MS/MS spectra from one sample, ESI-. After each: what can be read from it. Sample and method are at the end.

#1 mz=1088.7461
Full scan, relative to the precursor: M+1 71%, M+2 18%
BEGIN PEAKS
(197.1290;100) (C8H15N5O-•)
(302.2395;61)
(1088.7549;59) (C55H98N11O11- precursor)
(155.0820;56) (C5H9N5O-•)
(186.1244;47)
(143.1177;45)
(101.0713;33)
(124.8701;32)
(508.3526;31)
(932.6532;30)
(278.2792;30) (C10H32N9-)
(276.8140;30)
(92.8654;26)
END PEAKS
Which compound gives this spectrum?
Tentative composition C55H98N11O11-. Retention 4.9 min.

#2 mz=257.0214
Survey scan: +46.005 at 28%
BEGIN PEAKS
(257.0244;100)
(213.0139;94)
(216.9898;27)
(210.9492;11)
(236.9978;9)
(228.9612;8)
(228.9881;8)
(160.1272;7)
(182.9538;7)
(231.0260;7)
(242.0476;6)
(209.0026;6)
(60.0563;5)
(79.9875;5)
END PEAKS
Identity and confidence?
Likely nickel adduct ion: NiC6H16N2O3Cl-. This scan alone may not settle the call. Retention 5.0 min.

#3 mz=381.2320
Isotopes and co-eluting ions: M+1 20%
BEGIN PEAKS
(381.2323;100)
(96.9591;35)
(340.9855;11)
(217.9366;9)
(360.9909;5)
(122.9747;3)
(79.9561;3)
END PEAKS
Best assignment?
Likely formula C18H38O6S ([M-H]-, ion C18H37O6S-). Retention 4.8 min.

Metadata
Species: Mus musculus
MS platform: Thermo Q Exactive HF-X Orbitrap
Run details: genotype: p53 K316P mutant; strain: C57BL/6J; material: liver; method: reversed phase C18 lipidomics, positive/negative switching; extract: water/methanol/MTBE liquid-liquid partition; experimental factor(s): p53 K316P m/m
Title: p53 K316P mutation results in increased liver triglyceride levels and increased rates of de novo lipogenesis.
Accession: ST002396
